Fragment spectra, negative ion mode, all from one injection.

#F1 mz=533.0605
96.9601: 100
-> Reads as inorganic or metal-containing ion. (p = 0.65). CE 27.5.

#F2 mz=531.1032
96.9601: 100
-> Reads as inorganic or metal-containing ion. (p = 0.80). CE 27.5.

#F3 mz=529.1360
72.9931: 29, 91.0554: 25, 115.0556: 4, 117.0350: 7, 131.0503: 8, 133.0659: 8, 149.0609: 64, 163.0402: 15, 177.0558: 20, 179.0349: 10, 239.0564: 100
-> Ion formula probably C26H25O12-. (p = 0.70). CE 27.5.
Annotated peaks: 72.9931 = C2HO3-; 91.0554 = C7H7-; 115.0556 = C9H7-; 117.0350 = C8H5O-; 131.0503 = C9H7O-; 133.0659 = C9H9O-; 149.0609 = C9H9O2-; 163.0402 = C9H7O3-; 177.0558 = C10H9O3-; 179.0349 = C9H7O4-; 239.0564 = C11H11O6-

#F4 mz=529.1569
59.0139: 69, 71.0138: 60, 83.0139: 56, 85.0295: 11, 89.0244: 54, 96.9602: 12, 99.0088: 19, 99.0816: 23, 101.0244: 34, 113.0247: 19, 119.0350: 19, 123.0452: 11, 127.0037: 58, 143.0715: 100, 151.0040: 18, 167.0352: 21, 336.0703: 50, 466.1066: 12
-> Ion formula probably C23H29O14-. (p = 0.75). CE 27.5.
Annotated peaks: 59.0139 = C2H3O2-; 71.0138 = C3H3O2-; 83.0139 = C4H3O2-; 85.0295 = C4H5O2-; 89.0244 = C3H5O3-; 99.0088 = C4H3O3-; 99.0816 = C6H11O-; 101.0244 = C4H5O3-; 113.0247 = C5H5O3-; 119.0350 = C4H7O4-; 123.0452 = C7H7O2-; 127.0037 = C5H3O4-; 143.0715 = C7H11O3-; 167.0352 = C8H7O4-; 336.0703 = C12H16O11-•

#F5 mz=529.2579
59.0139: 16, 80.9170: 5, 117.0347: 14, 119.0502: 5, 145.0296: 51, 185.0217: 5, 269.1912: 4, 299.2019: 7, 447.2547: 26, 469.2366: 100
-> Losses from the precursor: C2H4O2 to 469.2366. Low-mass fragments fit 59.0139 C2H3O2-. CE 27.5.

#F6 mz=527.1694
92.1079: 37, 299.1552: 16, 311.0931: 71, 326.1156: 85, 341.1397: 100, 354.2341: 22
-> Ion formula probably C25H32ClO10-. (p = 0.68). CE 27.5.
Annotated peaks: 326.1156 = C19H18O5-•; 341.1397 = C20H21O5-

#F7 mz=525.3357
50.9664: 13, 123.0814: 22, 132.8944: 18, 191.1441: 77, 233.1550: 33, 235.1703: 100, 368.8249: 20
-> Tentative formulas, best first: C29H50O6P- (score 0.59, explains 70%). The first would be C29H51O6P as [M-H]-. Assuming C29H50O6P-: fragment formulas: 235.1703 C15H23O2-, 233.1550 C15H21O2-, 191.1441 C13H19O-, 123.0814 C8H11O-. CE 27.5.

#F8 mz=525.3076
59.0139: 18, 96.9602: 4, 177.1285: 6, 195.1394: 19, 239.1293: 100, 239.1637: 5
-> Tentative formulas, best first: C28H45O9- (score 0.68, explains 86%); C29H49O4S2- (score 0.11, explains 92%); C29H41N4O5- (score 0.09, explains 93%). Assuming C28H45O9-: fragments: 239.1293 C13H19O4-, 195.1394 C12H19O2-, 177.1285 C12H17O-, 59.0139 C2H3O2-. CE 27.5.

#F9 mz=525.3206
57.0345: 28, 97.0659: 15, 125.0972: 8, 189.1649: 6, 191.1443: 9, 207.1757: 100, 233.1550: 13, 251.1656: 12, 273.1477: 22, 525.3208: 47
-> Tentative formulas, best first: C25H50O9P- (score 0.67, explains 100%). Assuming C25H50O9P-: fragment formulas: 273.1477 C10H26O6P-, 251.1656 C15H23O3-, 233.1550 C15H21O2-, 207.1757 C14H23O-, 191.1443 C13H19O-, 189.1649 C14H21-, 125.0972 C8H13O-, 97.0659 C6H9O-, 57.0345 C3H5O-. CE 27.5.

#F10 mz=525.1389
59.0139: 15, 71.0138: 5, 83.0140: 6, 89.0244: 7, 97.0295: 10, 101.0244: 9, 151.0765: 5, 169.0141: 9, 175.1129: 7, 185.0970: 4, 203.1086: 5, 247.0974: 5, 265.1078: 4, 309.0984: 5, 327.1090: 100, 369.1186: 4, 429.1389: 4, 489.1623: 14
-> Ion formula probably C22H26ClN4O9-. (p = 0.59). CE 27.5.
Annotated peaks: 59.0139 = C2H3O2-; 71.0138 = C3H3O2-; 83.0140 = C4H3O2-; 89.0244 = C3H5O3-; 101.0244 = C4H5O3-; 175.1129 = C12H15O-; 185.0970 = C13H13O-; 203.1086 = C13H15O2-; 489.1623 = C22H25N4O9-

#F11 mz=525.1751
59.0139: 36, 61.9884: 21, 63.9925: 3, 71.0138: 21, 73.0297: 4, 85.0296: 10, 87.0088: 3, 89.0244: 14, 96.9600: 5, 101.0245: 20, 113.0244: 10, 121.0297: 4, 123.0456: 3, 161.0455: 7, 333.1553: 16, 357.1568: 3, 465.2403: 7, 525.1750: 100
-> Low-mass fragments fit 123.0456 C7H7O2-, 113.0244 C5H5O3-, 101.0245 C4H5O3-, 89.0244 C3H5O3-, 87.0088 C3H3O3-, 85.0296 C4H5O2-, 73.0297 C3H5O2-, 71.0138 C3H3O2-, 59.0139 C2H3O2-. Often a marker: 113.0244 (hexuronic acid or hexose fragment), 89.0244 (lactate); isomers are possible. CE 27.5.

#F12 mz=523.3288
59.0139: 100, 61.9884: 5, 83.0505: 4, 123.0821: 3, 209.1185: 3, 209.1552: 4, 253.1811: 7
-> Tentative formulas, best first: C30H43N4O4- (score 0.51, explains 100%); C29H47O8- (score 0.19, explains 93%). The first would be C30H44N4O4 as [M-H]-. Assuming C30H43N4O4-: fragments: 253.1811 C15H25O3-, 59.0139 C2H3O2-. CE 27.5.

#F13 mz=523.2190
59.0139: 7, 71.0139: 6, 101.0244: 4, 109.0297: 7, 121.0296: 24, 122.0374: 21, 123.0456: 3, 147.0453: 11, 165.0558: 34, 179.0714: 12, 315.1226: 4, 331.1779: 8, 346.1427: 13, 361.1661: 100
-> [M-H]- of C26H36O11; a weak lead is Secoisolariciresinol monoglucoside, COc1cc(CC(CO)C(COC2OC(CO)C(O)C(O)C2O)Cc2ccc(O)c(OC)c2)ccc1O or something close to it. Class: Lignan glycosides. (p = 0.55). CE 27.5.
Ranked candidates for C26H36O11 [M-H]-: Secoisolariciresinol monoglucoside, COc1cc(CC(CO)C(COC2OC(CO)C(O)C(O)C2O)Cc2ccc(O)c(OC)c2)ccc1O: 55%; something else: 45%
Annotated peaks: 59.0139 = C2H3O2-; 71.0139 = C3H3O2-; 101.0244 = C4H5O3-; 109.0297 = C6H5O2-; 121.0296 = C7H5O2-; 122.0374 = C7H6O2-•; 147.0453 = C9H7O2-; 165.0558 = C9H9O3-; 179.0714 = C10H11O3-; 346.1427 = C19H22O6-•; 361.1661 = C20H25O6-

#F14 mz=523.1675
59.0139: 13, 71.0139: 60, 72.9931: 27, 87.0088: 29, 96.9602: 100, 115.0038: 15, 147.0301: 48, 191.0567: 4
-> Tentative formulas, best first: C25H32ClN2O6S- (score 0.11, explains 98%). Low-mass fragments fit 147.0301 C5H7O5-, 115.0038 C4H3O4-, 87.0088 C3H3O3-, 72.9931 C2HO3-, 71.0139 C3H3O2-, 59.0139 C2H3O2-. CE 27.5.

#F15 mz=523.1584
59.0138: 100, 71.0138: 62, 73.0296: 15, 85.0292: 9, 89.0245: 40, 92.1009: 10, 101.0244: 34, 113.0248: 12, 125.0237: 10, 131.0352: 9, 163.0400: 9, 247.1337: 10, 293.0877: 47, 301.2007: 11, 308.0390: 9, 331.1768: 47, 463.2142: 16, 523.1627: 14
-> Tentative formulas, best first: C22H32ClO12- (score 0.16, explains 75%). Low-mass fragments fit 131.0352 C5H7O4-, 113.0248 C5H5O3-, 101.0244 C4H5O3-, 89.0245 C3H5O3-, 85.0292 C4H5O2-, 73.0296 C3H5O2-, 71.0138 C3H3O2-, 59.0138 C2H3O2-. Often a marker: 89.0245 (lactate); isomers are possible. CE 27.5.

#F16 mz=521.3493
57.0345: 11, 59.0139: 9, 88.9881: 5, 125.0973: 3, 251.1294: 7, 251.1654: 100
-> Tentative formulas, best first: C30H49O7- (score 0.72, explains 92%). The first would be C30H50O7 as [M-H]-. Assuming C30H49O7-: fragment formulas: 251.1654 C15H23O3-, 251.1294 C14H19O4-, 88.9881 C2HO4-, 59.0139 C2H3O2-, 57.0345 C3H5O-. CE 27.5.

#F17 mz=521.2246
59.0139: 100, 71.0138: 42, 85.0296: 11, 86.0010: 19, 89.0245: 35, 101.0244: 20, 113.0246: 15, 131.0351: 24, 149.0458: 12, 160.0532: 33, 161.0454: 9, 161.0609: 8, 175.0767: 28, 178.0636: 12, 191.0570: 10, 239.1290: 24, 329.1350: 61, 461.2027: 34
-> Ion formula probably C23H37O13-. (p = 0.78). CE 27.5.
Annotated peaks: 59.0139 = C2H3O2-; 71.0138 = C3H3O2-; 85.0296 = C4H5O2-; 89.0245 = C3H5O3-; 101.0244 = C4H5O3-; 113.0246 = C5H5O3-; 131.0351 = C5H7O4-; 149.0458 = C5H9O5-; 160.0532 = C10H8O2-•; 161.0454 = C6H9O5-; 161.0609 = C10H9O2-; 175.0767 = C11H11O2-; 178.0636 = C10H10O3-•; 191.0570 = C7H11O6-; 239.1290 = C13H19O4-; 461.2027 = C21H33O11-

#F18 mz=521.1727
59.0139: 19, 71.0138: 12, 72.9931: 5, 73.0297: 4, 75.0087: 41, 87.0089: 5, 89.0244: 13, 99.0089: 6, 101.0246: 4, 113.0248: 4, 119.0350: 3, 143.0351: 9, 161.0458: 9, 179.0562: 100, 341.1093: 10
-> Ion formula probably C18H33O17-. (p = 0.67). CE 27.5.
Annotated peaks: 59.0139 = C2H3O2-; 71.0138 = C3H3O2-; 72.9931 = C2HO3-; 75.0087 = C2H3O3-; 87.0089 = C3H3O3-; 89.0244 = C3H5O3-; 99.0089 = C4H3O3-; 101.0246 = C4H5O3-; 113.0248 = C5H5O3-; 143.0351 = C6H7O4-; 161.0458 = C6H9O5-; 179.0562 = C6H11O6-; 341.1093 = C12H21O11-

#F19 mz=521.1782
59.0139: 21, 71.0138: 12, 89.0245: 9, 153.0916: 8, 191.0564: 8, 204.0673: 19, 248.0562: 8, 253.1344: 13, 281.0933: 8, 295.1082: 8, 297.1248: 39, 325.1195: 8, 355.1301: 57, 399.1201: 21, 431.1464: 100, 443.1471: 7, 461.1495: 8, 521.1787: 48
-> Tentative formulas, best first: C25H33N2O6S2- (score 0.38, explains 93%); C24H29N2O11- (score 0.33, explains 89%). Low-mass fragments fit 89.0245 C3H5O3-, 71.0138 C3H3O2-, 59.0139 C2H3O2-. CE 27.5.

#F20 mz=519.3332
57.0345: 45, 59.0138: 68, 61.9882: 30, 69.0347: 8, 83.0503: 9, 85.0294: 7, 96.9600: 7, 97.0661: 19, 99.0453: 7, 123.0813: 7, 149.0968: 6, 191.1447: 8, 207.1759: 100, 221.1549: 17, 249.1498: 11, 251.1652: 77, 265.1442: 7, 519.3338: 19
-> Ion formula probably C30H47O7-. (p = 0.51). CE 27.5.
Annotated peaks: 57.0345 = C3H5O-; 59.0138 = C2H3O2-; 69.0347 = C4H5O-; 83.0503 = C5H7O-; 85.0294 = C4H5O2-; 97.0661 = C6H9O-; 99.0453 = C5H7O2-; 123.0813 = C8H11O-; 149.0968 = C10H13O-; 191.1447 = C13H19O-; 207.1759 = C14H23O-; 221.1549 = C14H21O2-; 249.1498 = C15H21O3-; 251.1652 = C15H23O3-; 265.1442 = C15H21O4-; 519.3338 = precursor

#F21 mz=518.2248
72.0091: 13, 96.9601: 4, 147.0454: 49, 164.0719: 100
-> Tentative formulas, best first: C23H36NO12- (score 0.83, explains 92%); C24H40NO7S2- (score 0.13, explains 100%). Assuming C23H36NO12-: fragment formulas: 164.0719 C9H10NO2-, 147.0454 C9H7O2-, 72.0091 C2H2NO2-. CE 27.5.

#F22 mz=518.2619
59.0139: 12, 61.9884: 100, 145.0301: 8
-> Tentative formulas, best first: C24H40NO11- (score 0.36, explains 85%). Low-mass fragments fit 59.0139 C2H3O2-. CE 27.5.

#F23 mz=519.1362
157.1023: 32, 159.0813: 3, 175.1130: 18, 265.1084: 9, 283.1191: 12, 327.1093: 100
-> Tentative formulas, best first: C21H27O15- (score 0.84, explains 94%); C22H31O10S2- (score 0.10, explains 97%). The first would be C21H28O15 as [M-H]-. Assuming C21H27O15-: main product ions: 327.1093 C15H19O8-, 283.1191 C14H19O6-, 265.1084 C14H17O5-, 175.1130 C12H15O-, 157.1023 C12H13-. CE 27.5.

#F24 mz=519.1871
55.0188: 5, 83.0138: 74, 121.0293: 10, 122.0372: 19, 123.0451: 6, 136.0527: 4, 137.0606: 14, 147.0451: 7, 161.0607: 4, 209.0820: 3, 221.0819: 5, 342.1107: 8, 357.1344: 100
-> [M-H]- of C26H32O11; a weak lead is Styraxlignolide c, COc1ccc(CC2C(=O)OCC2Cc2ccc(OC3OC(CO)C(O)C(O)C3O)c(OC)c2)cc1O or something close to it. Class: Lignan glycosides. (p = 0.52). CE 27.5.
Annotated peaks: 55.0188 = C3H3O-; 83.0138 = C4H3O2-; 121.0293 = C7H5O2-; 122.0372 = C7H6O2-•; 123.0451 = C7H7O2-; 137.0606 = C8H9O2-; 147.0451 = C9H7O2-; 221.0819 = C12H13O4-; 357.1344 = C20H21O6-

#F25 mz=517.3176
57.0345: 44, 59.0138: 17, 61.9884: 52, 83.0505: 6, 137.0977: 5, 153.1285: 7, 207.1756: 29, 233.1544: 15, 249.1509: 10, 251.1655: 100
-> Ion formula probably C30H45O7-. (p = 0.59). CE 27.5.
Annotated peaks: 57.0345 = C3H5O-; 59.0138 = C2H3O2-; 83.0505 = C5H7O-; 137.0977 = C9H13O-; 153.1285 = C10H17O-; 207.1756 = C14H23O-; 233.1544 = C15H21O2-; 249.1509 = C15H21O3-; 251.1655 = C15H23O3-

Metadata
Source given for the study: Illicium henryi
Acquired on: Q Exactive
Data set: Reference metabolome of Illicium henryi, several tissues, redundant spectra removed
